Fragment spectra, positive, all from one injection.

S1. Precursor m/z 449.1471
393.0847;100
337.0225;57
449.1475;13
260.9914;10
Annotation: Ion formula probably C19H31O8P2+. A better scan would help confirm this. Eluted at 165 s.
Ranked candidates for C19H30O8P2 [M+H]+: CC(C)(C)c1ccc(OP2(=O)OCC3(COP(=O)(O)OC3)CO2)c(C(C)(C)C)c1 0.32; something else 0.68

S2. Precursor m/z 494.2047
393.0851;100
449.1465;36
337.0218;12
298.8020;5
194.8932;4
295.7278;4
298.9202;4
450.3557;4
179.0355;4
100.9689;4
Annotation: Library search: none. Tentative formulas, best first: C30H28N3O4+ (61% of fragment height). Eluted at 166 s.

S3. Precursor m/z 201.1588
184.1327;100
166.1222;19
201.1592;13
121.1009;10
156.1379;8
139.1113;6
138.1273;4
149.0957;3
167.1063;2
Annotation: Main product ions: 184.1327 C10H18NO2+, 166.1222 C10H16NO+, 156.1379 C9H18NO+, 139.1113 C9H15O+, 121.1009 C9H13+. Tentatively decanediamide, NC(=O)CCCCCCCCC(N)=O or a related isomer (C10H20N2O2, [M+H]+). Likely class: Fatty Acyls. Eluted at 170 s.
Ranked candidates for C10H20N2O2 [M+H]+: decanediamide, NC(=O)CCCCCCCCC(N)=O 0.38; 2-methylnonanediamide, CC(CCCCCCC(N)=O)C(N)=O 0.03; something else 0.59

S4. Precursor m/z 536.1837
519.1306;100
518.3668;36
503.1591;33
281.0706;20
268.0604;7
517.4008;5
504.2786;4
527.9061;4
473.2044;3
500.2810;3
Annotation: Likely siloxane background ion. A better scan would help confirm this. Eluted at 183 s.

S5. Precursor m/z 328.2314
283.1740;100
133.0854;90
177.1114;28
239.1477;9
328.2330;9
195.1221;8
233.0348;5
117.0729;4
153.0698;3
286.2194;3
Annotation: Fragment formulas: 283.1740 C12H27O7+, 177.1114 C8H17O4+, 133.0854 C6H13O3+. C14H34NO7+; most likely C14H30O7 as [M+NH4]+. No structure assigned. Likely class: Organooxygen compounds. Eluted at 190 s.
Ranked candidates for C14H30O7 [M+NH4]+: CCOCCOCCOCCOCCOCCOCCO 0.29; something else 0.71

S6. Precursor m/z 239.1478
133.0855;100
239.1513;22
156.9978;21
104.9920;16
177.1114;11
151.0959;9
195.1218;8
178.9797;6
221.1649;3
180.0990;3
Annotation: Fragment formulas: 177.1114 C8H17O4+, 151.0959 C6H15O4+, 133.0855 C6H13O3+. [M+H]+ of C10H22O6, probably pentaethylene glycol, OCCOCCOCCOCCOCCO. Likely class: Organooxygen compounds. Eluted at 197 s.
Ranked candidates for C10H22O6 [M+H]+: pentaethylene glycol, OCCOCCOCCOCCOCCO 0.84; something else 0.16

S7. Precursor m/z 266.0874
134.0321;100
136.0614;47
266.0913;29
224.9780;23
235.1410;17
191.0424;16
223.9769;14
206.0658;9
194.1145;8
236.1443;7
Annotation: C10H12N5O4+; most likely C10H11N5O4 as [M+H]+. No structure assigned. A better scan would help confirm this. Eluted at 198 s.
Ranked candidates for C10H11N5O4 [M+H]+: Adenosine dialdehyde, Nc1ncnc2c1ncn2C(C=O)OC(C=O)CO 0.44; 5'-dehydroadenosine, Nc1ncnc2c1ncn2C1OC(C=O)C(O)C1O 0.08; something else 0.48

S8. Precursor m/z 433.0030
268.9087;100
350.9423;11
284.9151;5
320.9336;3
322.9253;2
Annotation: Reads as salt cluster ion (C10H15O10Na6+). A better scan would help confirm this. Eluted at 202 s.

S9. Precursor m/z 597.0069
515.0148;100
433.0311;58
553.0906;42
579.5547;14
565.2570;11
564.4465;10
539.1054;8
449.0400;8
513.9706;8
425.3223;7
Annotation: Reads as salt cluster ion (C14H21O14Na8+). A better scan would help confirm this. Eluted at 203 s.

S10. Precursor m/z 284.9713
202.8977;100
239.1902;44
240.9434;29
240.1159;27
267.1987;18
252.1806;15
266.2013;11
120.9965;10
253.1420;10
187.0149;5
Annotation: Likely inorganic or metal-containing ion. A better scan would help confirm this. Eluted at 204 s.

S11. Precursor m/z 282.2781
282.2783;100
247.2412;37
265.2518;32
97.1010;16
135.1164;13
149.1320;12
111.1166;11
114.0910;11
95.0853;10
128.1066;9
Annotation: Main product ions: 265.2518 C18H33O+, 247.2412 C18H31+, 135.1164 C10H15+, 97.1010 C7H13+. A weak lead: FA 18:1 amide, C18H35NO, [M+H]+. Eluted at 207 s.

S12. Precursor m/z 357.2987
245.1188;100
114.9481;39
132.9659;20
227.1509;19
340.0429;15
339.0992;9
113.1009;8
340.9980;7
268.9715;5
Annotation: Ion formula probably C21H41O4+. A better scan would help confirm this. Much of the strong signal is not assigned to this ion. Eluted at 214 s.

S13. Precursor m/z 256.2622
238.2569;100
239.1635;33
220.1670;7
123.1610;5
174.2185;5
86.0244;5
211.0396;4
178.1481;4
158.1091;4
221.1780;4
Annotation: Ion formula probably C16H34NO+. Much of the strong signal is not assigned to this ion. Eluted at 216 s.

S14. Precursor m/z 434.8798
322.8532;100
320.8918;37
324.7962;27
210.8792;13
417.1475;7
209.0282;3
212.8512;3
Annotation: Likely inorganic or metal-containing ion. Eluted at 220 s.

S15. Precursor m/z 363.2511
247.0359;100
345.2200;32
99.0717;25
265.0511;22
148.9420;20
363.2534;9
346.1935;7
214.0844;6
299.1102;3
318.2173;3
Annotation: The ion is C22H35O4+. A better scan would help confirm this. Much of the strong signal is not assigned to this ion. Eluted at 223 s.

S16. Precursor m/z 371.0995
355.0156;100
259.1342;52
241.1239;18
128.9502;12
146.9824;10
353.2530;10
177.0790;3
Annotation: Likely siloxane background ion. A better scan would help confirm this. Eluted at 225 s.

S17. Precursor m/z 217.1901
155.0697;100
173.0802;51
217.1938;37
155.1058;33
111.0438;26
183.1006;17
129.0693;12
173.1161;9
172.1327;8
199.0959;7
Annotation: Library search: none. No formula scored well. Low-mass fragments fit 172.1327 C9H18NO2+. Eluted at 226 s.

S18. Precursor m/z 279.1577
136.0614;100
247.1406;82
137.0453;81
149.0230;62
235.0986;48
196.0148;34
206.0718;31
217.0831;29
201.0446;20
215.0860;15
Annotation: Ion formula probably C16H23O4+. A better scan would help confirm this. Eluted at 228 s.

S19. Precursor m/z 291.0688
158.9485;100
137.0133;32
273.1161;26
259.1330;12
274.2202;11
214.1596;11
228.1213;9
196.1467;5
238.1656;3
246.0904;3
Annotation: Ion formula probably C10H12N4NaO5+. A better scan would help confirm this. Much of the strong signal is not assigned to this ion. Eluted at 230 s.

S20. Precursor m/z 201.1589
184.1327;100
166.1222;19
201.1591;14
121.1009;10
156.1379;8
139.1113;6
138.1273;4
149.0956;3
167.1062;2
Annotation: Main product ions: 184.1327 C10H18NO2+, 166.1222 C10H16NO+, 156.1379 C9H18NO+, 139.1113 C9H15O+, 121.1009 C9H13+. Tentatively decanediamide, NC(=O)CCCCCCCCC(N)=O or a related isomer (C10H20N2O2, [M+H]+). Likely class: Fatty Acyls. Eluted at 233 s.
Ranked candidates for C10H20N2O2 [M+H]+: decanediamide, NC(=O)CCCCCCCCC(N)=O 0.37; 2-methylnonanediamide, CC(CCCCCCC(N)=O)C(N)=O 0.03; something else 0.60

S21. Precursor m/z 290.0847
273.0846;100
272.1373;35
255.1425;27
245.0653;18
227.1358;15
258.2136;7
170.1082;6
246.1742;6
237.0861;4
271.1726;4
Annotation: Ion formula probably C10H13N5NaO4+. This ion alone may not settle the call. Eluted at 235 s.

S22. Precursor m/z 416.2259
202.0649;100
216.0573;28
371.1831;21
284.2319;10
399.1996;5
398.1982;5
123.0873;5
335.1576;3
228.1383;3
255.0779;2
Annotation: C20H34NO8+; most likely C20H33NO8 as [M+H]+. No structure assigned. A better scan would help confirm this. Eluted at 238 s.
Ranked candidates for C20H33NO8 [M+H]+: COC(=O)CCC(=O)OC1CC(C)(C)N(CCOC(=O)CCC(=O)O)C(C)(C)C1 (in silico) 0.17; something else 0.83

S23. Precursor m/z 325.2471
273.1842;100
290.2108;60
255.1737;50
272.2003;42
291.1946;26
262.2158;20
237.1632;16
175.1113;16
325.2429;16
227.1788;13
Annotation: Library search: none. Tentative formulas, best first: C18H33N2O3+ (63% of fragment height). The first would be C18H32N2O3 as [M+H]+. Under C18H33N2O3+: main product ions: 290.2108 C18H28NO2+, 272.2003 C18H26NO+, 262.2158 C17H28NO+, 227.1788 C17H23+, 175.1113 C12H15O+. Precursor loses H2O + NH3 to 290.2108. Eluted at 251 s.

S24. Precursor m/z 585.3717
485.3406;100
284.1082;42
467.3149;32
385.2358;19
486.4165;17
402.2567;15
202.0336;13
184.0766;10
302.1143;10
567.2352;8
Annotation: Ion formula probably C30H53N2O9+. A better scan would help confirm this. Eluted at 254 s.

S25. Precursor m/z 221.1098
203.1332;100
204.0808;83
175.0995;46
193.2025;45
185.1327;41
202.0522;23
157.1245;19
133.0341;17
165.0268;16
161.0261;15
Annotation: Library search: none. No formula scored well. Precursor loses HCl to 185.1327. Eluted at 266 s.

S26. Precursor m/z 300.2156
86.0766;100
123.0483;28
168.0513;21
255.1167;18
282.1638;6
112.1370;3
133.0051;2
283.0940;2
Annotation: Ion formula probably C16H30NO4+. A better scan would help confirm this. Much of the strong signal is not assigned to this ion. Eluted at 267 s.

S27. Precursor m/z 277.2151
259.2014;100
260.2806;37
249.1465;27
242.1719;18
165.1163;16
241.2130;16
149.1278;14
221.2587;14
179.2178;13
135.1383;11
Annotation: The ion is C18H29O2+. A better scan would help confirm this. Much of the strong signal is not assigned to this ion. Eluted at 271 s.

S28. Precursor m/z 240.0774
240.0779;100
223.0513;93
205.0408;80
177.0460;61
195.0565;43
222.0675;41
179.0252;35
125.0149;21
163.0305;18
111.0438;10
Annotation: Assigned ions: 223.0513 C12H12ClO2+, 205.0408 C12H10ClO+. [M+H]+ of C12H14ClNO2, probably Hydroxynorketamine, NC1(c2ccccc2Cl)CCCC(O)C1=O. Likely class: Benzene and substituted derivatives. Eluted at 275 s.
Ranked candidates for C12H14ClNO2 [M+H]+: Hydroxynorketamine, NC1(c2ccccc2Cl)CCCC(O)C1=O 0.72; 2-amino-2-(2-chlorophenyl)-5-hydroxycyclohexan-1-one, NC1(c2ccccc2Cl)CCC(O)CC1=O 0.05; something else 0.23

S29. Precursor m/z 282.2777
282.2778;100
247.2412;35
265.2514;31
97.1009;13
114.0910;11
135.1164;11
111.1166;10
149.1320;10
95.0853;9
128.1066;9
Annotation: Peaks explained: 265.2514 C18H33O+, 247.2412 C18H31+, 114.0910 C6H12NO+, 97.1009 C7H13+. A weak lead: FA 18:1 amide, C18H35NO, [M+H]+. Eluted at 280 s.

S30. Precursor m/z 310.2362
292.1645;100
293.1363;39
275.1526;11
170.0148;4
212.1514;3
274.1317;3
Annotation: The ion is C18H32NO3+. A better scan would help confirm this. Much of the strong signal is not assigned to this ion. Eluted at 282 s.

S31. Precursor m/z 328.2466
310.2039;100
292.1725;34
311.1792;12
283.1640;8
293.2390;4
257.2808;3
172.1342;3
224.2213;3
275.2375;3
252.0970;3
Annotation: The ion is C18H34NO4+. A better scan would help confirm this. Much of the strong signal is not assigned to this ion. Eluted at 284 s.

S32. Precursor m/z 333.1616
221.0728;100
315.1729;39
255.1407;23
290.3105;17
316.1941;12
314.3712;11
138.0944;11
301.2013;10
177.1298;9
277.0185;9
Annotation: Peaks explained: 255.1407 C14H23O2S+, 221.0728 C11H13N2OS+. Ion formula probably C18H25N2O2S+. Eluted at 286 s.

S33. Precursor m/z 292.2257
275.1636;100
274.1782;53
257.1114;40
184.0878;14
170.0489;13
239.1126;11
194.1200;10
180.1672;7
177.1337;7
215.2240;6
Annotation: Ion formula probably C18H30NO2+. Much of the strong signal is not assigned to this ion. Eluted at 288 s.

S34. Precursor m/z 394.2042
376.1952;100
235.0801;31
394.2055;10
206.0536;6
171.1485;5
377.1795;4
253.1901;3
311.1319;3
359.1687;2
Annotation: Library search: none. No formula scored well. Precursor loses H2O to 376.1952. Eluted at 291 s.

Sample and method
Sample origin: Mus musculus
MS platform: LTQ Orbitrap Velos
Preparation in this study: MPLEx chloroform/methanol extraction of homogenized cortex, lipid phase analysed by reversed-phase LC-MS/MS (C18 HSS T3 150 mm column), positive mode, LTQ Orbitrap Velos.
Sample metadata: method: LC-MS/MS lipidomics, positive mode, C18 150 mm; time: 4 days; treatment: wild-type West Nile virus; strain: C57BL/6J; extract: MPLEx chloroform/methanol, lipid phase; material: brain cortex
Study: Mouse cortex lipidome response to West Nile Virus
Keywords: omics, lipidomics, WNV
